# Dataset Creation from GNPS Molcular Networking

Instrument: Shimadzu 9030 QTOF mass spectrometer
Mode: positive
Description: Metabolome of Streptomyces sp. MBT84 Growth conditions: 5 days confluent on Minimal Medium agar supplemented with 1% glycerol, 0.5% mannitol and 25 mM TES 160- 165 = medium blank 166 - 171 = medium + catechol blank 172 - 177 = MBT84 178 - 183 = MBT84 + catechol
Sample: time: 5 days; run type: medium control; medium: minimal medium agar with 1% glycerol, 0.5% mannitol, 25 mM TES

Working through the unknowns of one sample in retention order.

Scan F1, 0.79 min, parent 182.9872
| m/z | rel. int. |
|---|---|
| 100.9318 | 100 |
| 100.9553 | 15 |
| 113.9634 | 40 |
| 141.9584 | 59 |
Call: Tentative composition C9H4NaOS+. Much of the strong signal is not assigned to this ion.

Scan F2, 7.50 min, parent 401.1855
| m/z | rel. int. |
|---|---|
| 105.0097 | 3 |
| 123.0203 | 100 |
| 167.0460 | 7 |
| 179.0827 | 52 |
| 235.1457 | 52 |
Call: Reads as calcium adduct ion (CaC18H33O7+).

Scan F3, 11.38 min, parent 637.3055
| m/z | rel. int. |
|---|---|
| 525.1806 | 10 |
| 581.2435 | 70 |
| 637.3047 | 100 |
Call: Mass differences fit C4H8 to 581.2435. Candidate ion formulas, none certain: C29H49O15+, score 0.50.

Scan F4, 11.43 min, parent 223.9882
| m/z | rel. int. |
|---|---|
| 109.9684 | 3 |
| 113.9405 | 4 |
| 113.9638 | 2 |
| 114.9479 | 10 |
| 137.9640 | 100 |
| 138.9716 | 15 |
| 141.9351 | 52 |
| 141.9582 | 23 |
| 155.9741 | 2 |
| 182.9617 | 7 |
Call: Reads as inorganic or metal-containing ion.

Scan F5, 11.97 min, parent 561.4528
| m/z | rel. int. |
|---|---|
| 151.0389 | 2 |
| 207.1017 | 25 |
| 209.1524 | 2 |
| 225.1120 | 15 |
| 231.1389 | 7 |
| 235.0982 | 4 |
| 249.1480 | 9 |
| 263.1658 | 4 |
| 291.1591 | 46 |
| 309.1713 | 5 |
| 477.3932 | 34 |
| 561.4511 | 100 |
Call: C35H61O5+; most likely C35H60O5 as [M+H]+. No structure assigned.
Peak assignments: 151.0389: C8H7O3+ | 207.1017: C12H15O3+ | 225.1120: C12H17O4+ | 249.1480: C15H21O3+ | 291.1591: C17H23O4+ | 477.3932: C30H53O4+ | 561.4511: C35H61O5+ (precursor)

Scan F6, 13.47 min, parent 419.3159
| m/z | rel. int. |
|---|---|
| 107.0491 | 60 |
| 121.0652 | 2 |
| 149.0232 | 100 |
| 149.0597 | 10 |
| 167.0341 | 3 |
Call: Likely Diisononyl phthalate, CC(C)CCCCCCOC(=O)c1ccccc1C(=O)OCCCCCCC(C)C or a close isomer (C26H42O4, [M+H]+). Likely class: Benzene and substituted derivatives.
Ranked candidates for C26H42O4 [M+H]+: Diisononyl phthalate, CC(C)CCCCCCOC(=O)c1ccccc1C(=O)OCCCCCCC(C)C (0.35) | Octyl decyl phthalate, CCCCCCCCCCOC(=O)c1ccccc1C(=O)OCCCCCCCC (0.07) | Dinonyl phthalate, CCCCCCCCCOC(=O)c1ccccc1C(=O)OCCCCCCCCC (0.06) | 2-octadecoxycarbonylbenzoic acid, CCCCCCCCCCCCCCCCCCOC(=O)c1ccccc1C(=O)O (0.04) | none of these (0.48)
Peak assignments: 107.0491: C7H7O+ | 149.0232: C8H5O3+ | 149.0597: C9H9O2+

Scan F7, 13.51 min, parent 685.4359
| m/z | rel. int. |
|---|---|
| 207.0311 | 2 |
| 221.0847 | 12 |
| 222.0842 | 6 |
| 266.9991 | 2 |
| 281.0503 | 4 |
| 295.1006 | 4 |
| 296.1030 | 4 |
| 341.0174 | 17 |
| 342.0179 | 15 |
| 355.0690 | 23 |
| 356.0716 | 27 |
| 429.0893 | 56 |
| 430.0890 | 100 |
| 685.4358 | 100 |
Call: Reads as siloxane background ion.

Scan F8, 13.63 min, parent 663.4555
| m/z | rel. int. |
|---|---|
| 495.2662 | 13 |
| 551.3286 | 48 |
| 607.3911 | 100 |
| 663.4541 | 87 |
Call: [M+H]+ of C42H63O4P, probably Tris(2,4-di-tert-butylphenyl)phosphate, CC(C)(C)c1ccc(OP(=O)(Oc2ccc(C(C)(C)C)cc2C(C)(C)C)Oc2ccc(C(C)(C)C)cc2C(C)(C)C)c(C(C)(C)C)c1. Likely class: Organic phosphoric acids and derivatives.
Ranked candidates for C42H63O4P [M+H]+: Tris(2,4-di-tert-butylphenyl)phosphate, CC(C)(C)c1ccc(OP(=O)(Oc2ccc(C(C)(C)C)cc2C(C)(C)C)Oc2ccc(C(C)(C)C)cc2C(C)(C)C)c(C(C)(C)C)c1 (0.78) | none of these (0.22)
Peak assignments: 495.2662: C30H40O4P+ | 551.3286: C34H48O4P+ | 607.3911: C38H56O4P+ | 663.4541: C42H64O4P+ (precursor)
